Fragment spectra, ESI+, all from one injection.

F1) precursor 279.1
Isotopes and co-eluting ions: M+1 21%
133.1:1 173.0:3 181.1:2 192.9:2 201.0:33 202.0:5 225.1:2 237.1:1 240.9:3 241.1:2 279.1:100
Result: The ion is C18H16OP+. A better scan would help confirm this. It comes off at 13.0 min. Energy setting: 5.

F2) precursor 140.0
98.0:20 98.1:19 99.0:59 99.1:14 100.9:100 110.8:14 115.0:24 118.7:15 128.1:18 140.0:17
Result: Likely inorganic or metal-containing ion. A better scan would help confirm this. Estimated probability 0.70. The spectrum may be mixed. It comes off at 13.1 min. Energy setting: 5.

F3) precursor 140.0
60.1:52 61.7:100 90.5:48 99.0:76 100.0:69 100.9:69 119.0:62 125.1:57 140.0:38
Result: Likely inorganic or metal-containing ion. A better scan would help confirm this. Estimated probability 0.65. The spectrum may be mixed. It comes off at 13.1 min. Energy setting: 5.

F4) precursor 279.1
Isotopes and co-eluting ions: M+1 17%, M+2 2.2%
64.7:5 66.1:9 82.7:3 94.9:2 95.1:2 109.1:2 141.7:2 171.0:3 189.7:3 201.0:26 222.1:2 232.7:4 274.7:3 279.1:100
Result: The ion is C18H16OP+. A better scan would help confirm this. It comes off at 13.2 min. Energy setting: 5.

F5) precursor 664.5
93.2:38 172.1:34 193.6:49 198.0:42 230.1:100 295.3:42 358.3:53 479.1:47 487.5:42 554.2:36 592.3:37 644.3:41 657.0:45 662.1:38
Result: Likely multiply charged ion. This ion alone may not settle the call. Estimated probability 0.90. The spectrum may be mixed. It comes off at 13.2 min. Energy setting: 5.

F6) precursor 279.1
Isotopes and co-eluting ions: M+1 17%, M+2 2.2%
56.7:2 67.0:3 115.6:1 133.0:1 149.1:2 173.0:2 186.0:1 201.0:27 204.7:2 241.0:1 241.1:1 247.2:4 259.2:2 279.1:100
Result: The ion is C18H16OP+. A better scan would help confirm this. It comes off at 13.2 min. Energy setting: 5.

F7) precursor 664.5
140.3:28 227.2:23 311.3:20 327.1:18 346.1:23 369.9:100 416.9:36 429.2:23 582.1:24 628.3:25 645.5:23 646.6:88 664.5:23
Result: Likely multiply charged ion. This ion alone may not settle the call. Estimated probability 0.90. The spectrum may be mixed. It comes off at 13.2 min. Energy setting: 5.

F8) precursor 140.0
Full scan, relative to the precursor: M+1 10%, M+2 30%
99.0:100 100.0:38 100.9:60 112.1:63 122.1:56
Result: Likely inorganic or metal-containing ion. A better scan would help confirm this. Estimated probability 0.75. It comes off at 13.3 min. Energy setting: 5.

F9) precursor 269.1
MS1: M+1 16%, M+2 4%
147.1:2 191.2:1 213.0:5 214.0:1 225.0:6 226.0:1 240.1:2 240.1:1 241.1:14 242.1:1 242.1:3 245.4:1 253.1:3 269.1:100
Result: The ion is C17H17OS+. A better scan would help confirm this. It comes off at 13.3 min. Energy setting: 5.

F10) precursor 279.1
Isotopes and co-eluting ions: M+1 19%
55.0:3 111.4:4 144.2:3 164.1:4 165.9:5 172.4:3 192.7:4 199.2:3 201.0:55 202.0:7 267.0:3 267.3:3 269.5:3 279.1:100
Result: The ion is C18H16OP+. A better scan would help confirm this. It comes off at 13.4 min. Energy setting: 5.

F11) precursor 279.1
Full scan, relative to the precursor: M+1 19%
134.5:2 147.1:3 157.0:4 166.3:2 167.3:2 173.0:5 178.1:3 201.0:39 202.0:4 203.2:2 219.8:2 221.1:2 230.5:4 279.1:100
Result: The ion is C18H16OP+. A better scan would help confirm this. It comes off at 13.4 min. Energy setting: 5.

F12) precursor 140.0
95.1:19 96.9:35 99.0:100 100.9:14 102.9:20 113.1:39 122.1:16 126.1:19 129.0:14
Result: Likely inorganic or metal-containing ion. A better scan would help confirm this. Estimated probability 0.63. It comes off at 13.5 min. Energy setting: 5.

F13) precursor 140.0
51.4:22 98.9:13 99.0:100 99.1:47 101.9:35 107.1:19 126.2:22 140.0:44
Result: Likely inorganic or metal-containing ion. A better scan would help confirm this. Estimated probability 0.69. It comes off at 13.5 min. Energy setting: 5.

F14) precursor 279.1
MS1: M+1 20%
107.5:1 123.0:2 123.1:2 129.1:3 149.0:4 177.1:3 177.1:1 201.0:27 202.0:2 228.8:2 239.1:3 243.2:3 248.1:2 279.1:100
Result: The ion is C18H16OP+. A better scan would help confirm this. It comes off at 13.5 min. Energy setting: 5.

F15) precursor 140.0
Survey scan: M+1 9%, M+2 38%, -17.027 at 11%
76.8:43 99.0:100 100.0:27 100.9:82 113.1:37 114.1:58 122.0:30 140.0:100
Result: Likely inorganic or metal-containing ion. A better scan would help confirm this. Estimated probability 0.77. It comes off at 13.7 min. Energy setting: 5.

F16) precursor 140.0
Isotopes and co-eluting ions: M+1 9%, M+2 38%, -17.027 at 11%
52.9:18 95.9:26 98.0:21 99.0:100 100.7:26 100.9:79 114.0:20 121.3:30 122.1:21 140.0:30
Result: Likely inorganic or metal-containing ion. A better scan would help confirm this. Estimated probability 0.71. It comes off at 13.7 min. Energy setting: 5.

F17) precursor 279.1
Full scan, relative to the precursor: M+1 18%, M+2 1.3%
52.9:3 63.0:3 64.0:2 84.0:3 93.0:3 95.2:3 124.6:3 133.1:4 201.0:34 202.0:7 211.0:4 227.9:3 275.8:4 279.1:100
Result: The ion is C18H16OP+. A better scan would help confirm this. It comes off at 13.7 min. Energy setting: 5.

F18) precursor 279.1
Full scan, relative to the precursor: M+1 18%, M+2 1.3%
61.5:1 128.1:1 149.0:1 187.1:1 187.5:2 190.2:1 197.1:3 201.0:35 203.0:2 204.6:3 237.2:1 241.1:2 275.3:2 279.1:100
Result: The ion is C18H16OP+. A better scan would help confirm this. It comes off at 13.7 min. Energy setting: 5.

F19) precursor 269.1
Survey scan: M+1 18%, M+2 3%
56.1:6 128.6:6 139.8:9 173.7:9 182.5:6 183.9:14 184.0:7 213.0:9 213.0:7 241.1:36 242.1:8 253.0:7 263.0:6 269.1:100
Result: Ion formula probably C12H17N2O3S+. The call may need more than this one scan. It comes off at 13.8 min. Energy setting: 5.

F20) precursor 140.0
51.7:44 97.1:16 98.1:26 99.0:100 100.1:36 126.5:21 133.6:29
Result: Likely inorganic or metal-containing ion. A better scan would help confirm this. Estimated probability 0.69. It comes off at 13.9 min. Energy setting: 5.

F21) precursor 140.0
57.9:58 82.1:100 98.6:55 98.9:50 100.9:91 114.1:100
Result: Likely inorganic or metal-containing ion. A better scan would help confirm this. Estimated probability 0.70. It comes off at 13.9 min. Energy setting: 5.

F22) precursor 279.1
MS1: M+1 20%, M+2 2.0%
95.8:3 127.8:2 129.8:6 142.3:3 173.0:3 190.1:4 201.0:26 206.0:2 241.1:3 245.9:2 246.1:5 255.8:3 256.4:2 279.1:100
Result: The ion is C18H16OP+. A better scan would help confirm this. It comes off at 13.9 min. Energy setting: 5.

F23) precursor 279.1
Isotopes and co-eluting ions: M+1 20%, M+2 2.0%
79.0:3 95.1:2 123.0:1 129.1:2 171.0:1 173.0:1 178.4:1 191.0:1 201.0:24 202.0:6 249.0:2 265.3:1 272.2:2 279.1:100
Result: The ion is C18H16OP+. A better scan would help confirm this. It comes off at 13.9 min. Energy setting: 5.

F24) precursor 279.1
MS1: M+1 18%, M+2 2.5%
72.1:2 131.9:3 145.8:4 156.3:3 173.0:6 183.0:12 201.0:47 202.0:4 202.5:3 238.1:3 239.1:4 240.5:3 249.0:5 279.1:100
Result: The ion is C18H16OP+. A better scan would help confirm this. It comes off at 14.1 min. Energy setting: 5.

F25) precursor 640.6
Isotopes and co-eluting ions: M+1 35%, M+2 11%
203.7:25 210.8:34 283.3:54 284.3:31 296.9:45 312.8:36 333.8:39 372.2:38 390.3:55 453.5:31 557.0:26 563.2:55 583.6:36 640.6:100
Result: Ion formula probably C41H79NNaO2+. This ion alone may not settle the call. It comes off at 14.1 min. Energy setting: 5.

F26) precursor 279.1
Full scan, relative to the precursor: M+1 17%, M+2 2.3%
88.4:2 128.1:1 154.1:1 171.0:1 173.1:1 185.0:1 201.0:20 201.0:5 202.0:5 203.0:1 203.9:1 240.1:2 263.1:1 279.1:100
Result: The ion is C18H16OP+. A better scan would help confirm this. It comes off at 14.2 min. Energy setting: 5.

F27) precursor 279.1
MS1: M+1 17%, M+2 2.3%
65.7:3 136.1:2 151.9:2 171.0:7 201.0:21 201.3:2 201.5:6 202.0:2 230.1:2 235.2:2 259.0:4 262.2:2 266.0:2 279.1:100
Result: The ion is C18H16OP+. A better scan would help confirm this. It comes off at 14.2 min. Energy setting: 5.

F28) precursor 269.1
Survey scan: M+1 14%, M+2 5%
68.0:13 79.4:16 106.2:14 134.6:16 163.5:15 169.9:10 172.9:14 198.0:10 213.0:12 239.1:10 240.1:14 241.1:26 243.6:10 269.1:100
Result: Ion formula probably C17H17OS+. A better scan would help confirm this. It comes off at 14.4 min. Energy setting: 5.

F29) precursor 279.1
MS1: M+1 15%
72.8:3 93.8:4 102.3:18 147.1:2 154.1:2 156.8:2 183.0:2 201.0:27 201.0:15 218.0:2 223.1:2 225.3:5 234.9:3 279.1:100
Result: The ion is C18H16OP+. A better scan would help confirm this. It comes off at 14.4 min. Energy setting: 5.

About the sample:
MS platform: Waters SYNAPT G2-S
